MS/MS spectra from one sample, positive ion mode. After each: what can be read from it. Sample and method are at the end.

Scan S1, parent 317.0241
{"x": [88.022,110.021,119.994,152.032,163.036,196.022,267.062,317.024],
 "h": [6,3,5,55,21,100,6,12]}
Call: Tentative composition C9H14N2NaO5S2+. Likely class: Carboxylic acids and derivatives. (p = 0.73). Retention 118 s.
Peak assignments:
  88.022 C3H6NS+
  152.032 C5H7NNaO3+
  317.024 precursor

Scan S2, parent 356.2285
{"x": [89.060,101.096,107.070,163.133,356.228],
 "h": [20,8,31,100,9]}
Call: Tentative composition C15H34NO8+. (p = 0.70). Retention 132 s.
Peak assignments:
  89.060 C4H9O2+
  101.096 C6H13O+
  107.070 C4H11O3+
  163.133 C8H19O3+
  356.228 precursor

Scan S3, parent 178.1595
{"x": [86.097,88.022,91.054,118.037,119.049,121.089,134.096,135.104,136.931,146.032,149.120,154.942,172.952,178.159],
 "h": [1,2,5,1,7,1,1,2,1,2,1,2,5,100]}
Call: Tentative composition C12H20N+. The call may need more than this one scan. Retention 100 s.

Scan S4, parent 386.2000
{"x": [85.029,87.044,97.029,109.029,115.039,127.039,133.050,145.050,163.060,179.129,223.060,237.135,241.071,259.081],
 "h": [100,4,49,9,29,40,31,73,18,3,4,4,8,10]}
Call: Formula candidates: C19H32NO5S+, score 0.73. If right, neutral C19H31NO5S, [M+H]+. Assuming C19H32NO5S+: fragments: 223.060 C11H11O5+, 163.060 C6H11O5+, 145.050 C6H9O4+, 133.050 C5H9O4+, 127.039 C6H7O3+, 115.039 C5H7O3+, 109.029 C6H5O2+, 97.029 C5H5O2+, 85.029 C4H5O2+. Retention 87 s.

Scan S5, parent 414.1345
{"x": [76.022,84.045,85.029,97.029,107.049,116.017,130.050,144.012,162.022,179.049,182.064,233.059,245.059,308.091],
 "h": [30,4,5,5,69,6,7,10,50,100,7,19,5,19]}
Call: [M+H]+ of C17H23N3O7S; a weak lead is S-(4-Hydroxybenzyl)glutathione, NC(CCC(=O)NC(CSCc1ccc(O)cc1)C(=O)NCC(=O)O)C(=O)O or something close to it. Likely class: Carboxylic acids and derivatives. (p = 0.65). Retention 105 s.
Peak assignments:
  76.022 C2H6NS+
  85.029 C4H5O2+
  97.029 C5H5O2+
  107.049 C7H7O+
  116.017 C4H6NOS+
  130.050 C5H8NO3+
  144.012 C5H6NO2S+
  162.022 C5H8NO3S+
  182.064 C9H12NOS+
  245.059 C9H13N2O4S+
  308.091 C10H18N3O6S+
Possible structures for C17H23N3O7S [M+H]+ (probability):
  S-(4-Hydroxybenzyl)glutathione, NC(CCC(=O)NC(CSCc1ccc(O)cc1)C(=O)NCC(=O)O)C(=O)O: 17%
  NC(CCC(=O)NC(CSCc1ccccc1O)C(=O)NCC(=O)O)C(=O)O: 3%
  none of these: 80%

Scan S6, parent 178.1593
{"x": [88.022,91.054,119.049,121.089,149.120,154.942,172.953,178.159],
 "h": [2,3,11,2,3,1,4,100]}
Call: Tentative composition C12H20N+. This scan alone may not settle the call. Retention 90 s.

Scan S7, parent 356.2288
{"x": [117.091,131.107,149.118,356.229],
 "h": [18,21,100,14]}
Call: Formula candidates: C15H34NO8+, score 0.77. If right, neutral C15H30O8, [M+NH4]+. Assuming C15H34NO8+: main product ions: 149.118 C7H17O3+, 131.107 C7H15O2+, 117.091 C6H13O2+. Retention 87 s.

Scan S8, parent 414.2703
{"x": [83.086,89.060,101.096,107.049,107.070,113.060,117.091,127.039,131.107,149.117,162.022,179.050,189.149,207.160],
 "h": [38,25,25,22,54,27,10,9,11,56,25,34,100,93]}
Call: Tentative composition C18H40NO9+. This ion alone may not settle the call. (p = 0.65). Retention 114 s.
Peak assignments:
  83.086 C6H11+
  89.060 C4H9O2+
  101.096 C6H13O+
  107.049 C7H7O+
  107.070 C4H11O3+
  113.060 C6H9O2+
  117.091 C6H13O2+
  127.039 C6H7O3+
  131.107 C7H15O2+
  149.117 C7H17O3+
  189.149 C10H21O3+
  207.160 C10H23O4+

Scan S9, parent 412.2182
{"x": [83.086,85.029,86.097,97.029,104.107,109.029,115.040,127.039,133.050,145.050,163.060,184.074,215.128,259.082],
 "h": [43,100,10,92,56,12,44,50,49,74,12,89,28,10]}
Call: Fragments with one fitting formula: 163.060 C6H11O5+, 133.050 C5H9O4+, 127.039 C6H7O3+, 115.040 C5H7O3+, 109.029 C6H5O2+, 104.107 C5H14NO+, 97.029 C5H5O2+, 86.097 C5H12N+, 85.029 C4H5O2+, 83.086 C6H11+. Retention 136 s.

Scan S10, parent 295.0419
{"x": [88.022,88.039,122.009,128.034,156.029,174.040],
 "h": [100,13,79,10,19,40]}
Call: Tentative composition C9H15N2O5S2+. This ion alone may not settle the call. (p = 0.72). Retention 112 s.
Peak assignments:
  88.022 C3H6NS+
  88.039 C3H6NO2+
  128.034 C5H6NO3+
  156.029 C6H6NO4+

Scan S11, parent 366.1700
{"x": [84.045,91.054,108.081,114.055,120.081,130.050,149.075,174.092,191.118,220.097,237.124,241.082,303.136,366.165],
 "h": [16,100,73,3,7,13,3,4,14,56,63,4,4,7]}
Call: Formula candidates: C14H28N3O6S+, score 0.60. If right, neutral C14H27N3O6S, [M+H]+. Assuming C14H28N3O6S+: fragments: 237.124 C12H17N2O3+, 220.097 C12H14NO3+, 191.118 C11H15N2O+, 130.050 C5H8NO3+, 120.081 C8H10N+, 108.081 C7H10N+, 91.054 C7H7+, 84.045 C4H6NO+. Retention 100 s.

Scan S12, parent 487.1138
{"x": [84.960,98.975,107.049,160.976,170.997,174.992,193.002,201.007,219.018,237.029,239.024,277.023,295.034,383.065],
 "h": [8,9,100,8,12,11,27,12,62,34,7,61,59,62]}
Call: Formula candidates: C17H29O12P2+, score 0.43; C18H23N4O10S+, score 0.09. Fragments with one fitting formula: 107.049 C7H7O+. Retention 90 s.

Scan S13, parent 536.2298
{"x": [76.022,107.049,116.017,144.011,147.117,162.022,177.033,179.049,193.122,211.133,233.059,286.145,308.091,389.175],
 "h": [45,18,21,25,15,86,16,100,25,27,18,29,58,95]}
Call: Ion C22H38N3O10S+, likely [M+H]+ of C22H37N3O10S; structure open. Likely class: Carboxylic acids and derivatives. (p = 0.82). Retention 138 s.
Peak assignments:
  76.022 C2H6NS+
  107.049 C7H7O+
  116.017 C4H6NOS+
  144.011 C5H6NO2S+
  147.117 C11H15+
  162.022 C5H8NO3S+
  193.122 C12H17O2+
  211.133 C12H19O3+
  286.145 C17H20NO3+
  308.091 C10H18N3O6S+
  389.175 C17H29N2O6S+

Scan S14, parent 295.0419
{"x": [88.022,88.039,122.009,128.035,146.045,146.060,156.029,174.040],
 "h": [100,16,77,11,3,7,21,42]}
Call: Tentative composition C9H15N2O5S2+. This ion alone may not settle the call. (p = 0.62). Retention 123 s.
Peak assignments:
  88.022 C3H6NS+
  88.039 C3H6NO2+
  128.035 C5H6NO3+
  146.060 C9H8NO+
  156.029 C6H6NO4+

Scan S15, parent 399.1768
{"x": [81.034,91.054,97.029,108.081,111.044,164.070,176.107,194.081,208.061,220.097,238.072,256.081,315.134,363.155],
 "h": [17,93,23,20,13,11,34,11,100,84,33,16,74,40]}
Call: Reads as metal adduct ion. (p = 0.61). Retention 91 s.

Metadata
Sample origin: Cucumis melo
Mass spectrometer: Q Exactive
Study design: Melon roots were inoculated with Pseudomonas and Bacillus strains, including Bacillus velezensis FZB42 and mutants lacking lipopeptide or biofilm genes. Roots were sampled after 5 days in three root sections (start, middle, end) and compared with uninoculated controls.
Treatment: uninoculated control
Material: root, middle section
Time: 5 days
Title: bacterized roots
Accession: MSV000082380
